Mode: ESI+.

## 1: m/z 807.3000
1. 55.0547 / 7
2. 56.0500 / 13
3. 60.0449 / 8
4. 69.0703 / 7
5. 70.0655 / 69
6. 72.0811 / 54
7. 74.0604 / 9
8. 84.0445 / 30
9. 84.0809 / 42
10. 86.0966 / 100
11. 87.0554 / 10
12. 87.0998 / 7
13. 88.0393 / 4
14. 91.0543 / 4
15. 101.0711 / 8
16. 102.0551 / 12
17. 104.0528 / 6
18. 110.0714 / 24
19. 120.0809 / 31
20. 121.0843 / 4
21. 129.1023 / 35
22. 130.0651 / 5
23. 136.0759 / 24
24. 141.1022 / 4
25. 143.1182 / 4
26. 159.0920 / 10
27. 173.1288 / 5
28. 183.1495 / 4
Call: By mass alone: 159.0920 C10H11N2+, 136.0759 C8H10NO+, 130.0651 C9H8N+, 129.1023 C6H13N2O+, 120.0809 C8H10N+, 110.0714 C5H8N3+, 102.0551 C4H8NO2+, 101.0711 C4H9N2O+, 87.0554 C3H7N2O+, 86.0966 C5H12N+, 84.0809 C5H10N+, 84.0445 C4H6NO+, 74.0604 C3H8NO+, 72.0811 C4H10N+, 70.0655 C4H8N+, 69.0703 C5H9+, 60.0449 C2H6NO+, 56.0500 C3H6N+, 55.0547 C4H7+. RT = 4.7 min

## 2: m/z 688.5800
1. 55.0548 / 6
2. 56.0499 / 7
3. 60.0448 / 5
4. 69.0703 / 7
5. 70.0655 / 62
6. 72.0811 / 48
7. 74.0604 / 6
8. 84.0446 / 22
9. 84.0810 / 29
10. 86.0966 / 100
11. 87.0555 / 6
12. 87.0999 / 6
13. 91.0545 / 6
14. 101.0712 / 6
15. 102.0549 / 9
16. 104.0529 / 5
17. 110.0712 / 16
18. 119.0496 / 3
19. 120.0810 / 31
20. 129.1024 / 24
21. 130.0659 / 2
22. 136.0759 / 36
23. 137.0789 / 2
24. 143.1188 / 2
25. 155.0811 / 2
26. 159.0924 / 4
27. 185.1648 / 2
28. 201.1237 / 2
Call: Tentative formulas, best first: C42H78N3O2S+ (score 0.51, explains 97%). If C42H78N3O2S+: fragment formulas: 159.0924 C10H11N2+, 136.0759 C8H10NO+, 129.1024 C6H13N2O+, 120.0810 C8H10N+, 110.0712 C5H8N3+, 104.0529 C4H10NS+, 102.0549 C4H8NO2+, 101.0712 C4H9N2O+, 91.0545 C7H7+, 87.0555 C3H7N2O+, 86.0966 C5H12N+, 84.0810 C5H10N+, 84.0446 C4H6NO+, 74.0604 C3H8NO+, 72.0811 C4H10N+, 70.0655 C4H8N+, 69.0703 C5H9+, 60.0448 C2H6NO+, 56.0499 C3H6N+, 55.0548 C4H7+. RT = 4.7 min

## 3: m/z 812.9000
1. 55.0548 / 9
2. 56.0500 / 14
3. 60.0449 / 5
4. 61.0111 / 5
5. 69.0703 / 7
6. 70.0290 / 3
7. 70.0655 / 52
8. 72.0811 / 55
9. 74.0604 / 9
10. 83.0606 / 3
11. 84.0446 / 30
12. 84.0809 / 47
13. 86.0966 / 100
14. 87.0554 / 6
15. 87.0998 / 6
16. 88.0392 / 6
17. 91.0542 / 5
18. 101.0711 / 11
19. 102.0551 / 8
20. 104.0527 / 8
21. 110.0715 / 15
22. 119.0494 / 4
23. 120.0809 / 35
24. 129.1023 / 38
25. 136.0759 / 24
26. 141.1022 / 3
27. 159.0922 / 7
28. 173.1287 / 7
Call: By mass alone: 173.1287 C8H17N2O2+, 159.0922 C10H11N2+, 136.0759 C8H10NO+, 129.1023 C6H13N2O+, 120.0809 C8H10N+, 110.0715 C5H8N3+, 102.0551 C4H8NO2+, 101.0711 C4H9N2O+, 88.0392 C3H6NO2+, 87.0554 C3H7N2O+, 86.0966 C5H12N+, 84.0809 C5H10N+, 84.0446 C4H6NO+, 74.0604 C3H8NO+, 72.0811 C4H10N+, 70.0655 C4H8N+, 69.0703 C5H9+, 60.0449 C2H6NO+, 56.0500 C3H6N+, 55.0548 C4H7+. RT = 4.7 min

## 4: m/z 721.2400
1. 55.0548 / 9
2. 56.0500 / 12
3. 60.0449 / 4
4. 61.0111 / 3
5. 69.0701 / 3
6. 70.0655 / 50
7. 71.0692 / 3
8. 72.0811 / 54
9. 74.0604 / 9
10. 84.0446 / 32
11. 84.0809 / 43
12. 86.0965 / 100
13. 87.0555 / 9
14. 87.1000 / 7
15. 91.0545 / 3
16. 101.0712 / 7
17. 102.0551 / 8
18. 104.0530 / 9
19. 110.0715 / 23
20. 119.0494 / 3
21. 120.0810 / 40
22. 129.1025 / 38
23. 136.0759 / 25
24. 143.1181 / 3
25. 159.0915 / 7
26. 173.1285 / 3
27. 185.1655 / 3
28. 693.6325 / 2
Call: By mass alone: 159.0915 C10H11N2+, 136.0759 C8H10NO+, 129.1025 C6H13N2O+, 120.0810 C8H10N+, 110.0715 C5H8N3+, 102.0551 C4H8NO2+, 101.0712 C4H9N2O+, 87.0555 C3H7N2O+, 86.0965 C5H12N+, 84.0809 C5H10N+, 84.0446 C4H6NO+, 74.0604 C3H8NO+, 72.0811 C4H10N+, 70.0655 C4H8N+, 56.0500 C3H6N+, 55.0548 C4H7+. Tentative formulas, best first: C28H41N4O18+ (score 0.13, explains 94%). RT = 4.9 min

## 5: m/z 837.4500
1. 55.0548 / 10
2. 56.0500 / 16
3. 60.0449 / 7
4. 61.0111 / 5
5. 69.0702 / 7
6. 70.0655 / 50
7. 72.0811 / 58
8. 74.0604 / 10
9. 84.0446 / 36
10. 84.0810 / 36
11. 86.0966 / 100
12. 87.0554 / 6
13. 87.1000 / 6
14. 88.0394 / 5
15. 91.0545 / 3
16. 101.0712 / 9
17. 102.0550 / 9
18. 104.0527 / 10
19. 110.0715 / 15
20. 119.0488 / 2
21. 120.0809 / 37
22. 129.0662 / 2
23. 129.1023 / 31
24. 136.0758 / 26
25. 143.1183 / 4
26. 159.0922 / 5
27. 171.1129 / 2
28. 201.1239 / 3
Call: By mass alone: 136.0758 C8H10NO+, 129.1023 C6H13N2O+, 120.0809 C8H10N+, 110.0715 C5H8N3+, 102.0550 C4H8NO2+, 101.0712 C4H9N2O+, 87.0554 C3H7N2O+, 86.0966 C5H12N+, 84.0810 C5H10N+, 84.0446 C4H6NO+, 74.0604 C3H8NO+, 72.0811 C4H10N+, 70.0655 C4H8N+, 69.0702 C5H9+, 60.0449 C2H6NO+, 56.0500 C3H6N+, 55.0548 C4H7+. RT = 5.1 min

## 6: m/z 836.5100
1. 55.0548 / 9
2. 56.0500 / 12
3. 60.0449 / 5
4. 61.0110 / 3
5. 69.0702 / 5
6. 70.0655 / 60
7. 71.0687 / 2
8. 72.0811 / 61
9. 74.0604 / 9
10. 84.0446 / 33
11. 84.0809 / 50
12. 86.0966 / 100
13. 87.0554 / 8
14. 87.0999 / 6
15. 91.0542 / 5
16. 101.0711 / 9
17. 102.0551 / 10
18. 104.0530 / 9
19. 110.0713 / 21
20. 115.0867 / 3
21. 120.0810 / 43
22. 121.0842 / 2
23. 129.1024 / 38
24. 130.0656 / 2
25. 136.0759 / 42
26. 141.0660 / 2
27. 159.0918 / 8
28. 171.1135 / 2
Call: By mass alone: 159.0918 C10H11N2+, 136.0759 C8H10NO+, 129.1024 C6H13N2O+, 120.0810 C8H10N+, 110.0713 C5H8N3+, 102.0551 C4H8NO2+, 101.0711 C4H9N2O+, 91.0542 C7H7+, 87.0554 C3H7N2O+, 86.0966 C5H12N+, 84.0809 C5H10N+, 84.0446 C4H6NO+, 74.0604 C3H8NO+, 72.0811 C4H10N+, 70.0655 C4H8N+, 60.0449 C2H6NO+, 56.0500 C3H6N+, 55.0548 C4H7+. RT = 5.1 min

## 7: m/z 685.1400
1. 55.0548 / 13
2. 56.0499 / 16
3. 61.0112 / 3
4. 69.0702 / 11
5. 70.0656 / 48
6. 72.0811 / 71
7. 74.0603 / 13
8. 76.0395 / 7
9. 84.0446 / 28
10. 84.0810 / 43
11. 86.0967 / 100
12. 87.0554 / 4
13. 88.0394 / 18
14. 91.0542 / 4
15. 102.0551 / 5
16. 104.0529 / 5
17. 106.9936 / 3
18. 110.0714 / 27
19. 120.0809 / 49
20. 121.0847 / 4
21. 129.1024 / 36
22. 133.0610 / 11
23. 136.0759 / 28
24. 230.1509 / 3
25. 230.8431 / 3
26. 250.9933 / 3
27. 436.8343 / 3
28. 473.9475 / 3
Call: By mass alone: 136.0759 C8H10NO+, 129.1024 C6H13N2O+, 120.0809 C8H10N+, 110.0714 C5H8N3+, 88.0394 C3H6NO2+, 86.0967 C5H12N+, 84.0810 C5H10N+, 84.0446 C4H6NO+, 76.0395 C2H6NO2+, 74.0603 C3H8NO+, 72.0811 C4H10N+, 70.0656 C4H8N+, 69.0702 C5H9+, 56.0499 C3H6N+, 55.0548 C4H7+. RT = 5.2 min

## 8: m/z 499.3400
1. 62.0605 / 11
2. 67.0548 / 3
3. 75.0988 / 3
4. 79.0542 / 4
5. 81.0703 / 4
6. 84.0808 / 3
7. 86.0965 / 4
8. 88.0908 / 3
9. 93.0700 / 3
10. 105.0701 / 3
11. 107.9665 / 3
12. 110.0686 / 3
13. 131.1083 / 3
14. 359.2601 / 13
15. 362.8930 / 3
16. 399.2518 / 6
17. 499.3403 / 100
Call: By mass alone: 105.0701 C8H9+, 93.0700 C7H9+, 86.0965 C5H12N+, 84.0808 C5H10N+, 81.0703 C6H9+, 79.0542 C6H7+, 67.0548 C5H7+, 62.0605 C2H8NO+. RT = 5.7 min

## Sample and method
Organism or sample type: Mus musculus
Acquired on: Q Exactive
Extract: methanol-water (1:1)
Method: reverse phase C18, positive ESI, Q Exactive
Data set: ABX 3D Mouse Plates 1-16
Keywords: 3DMouse
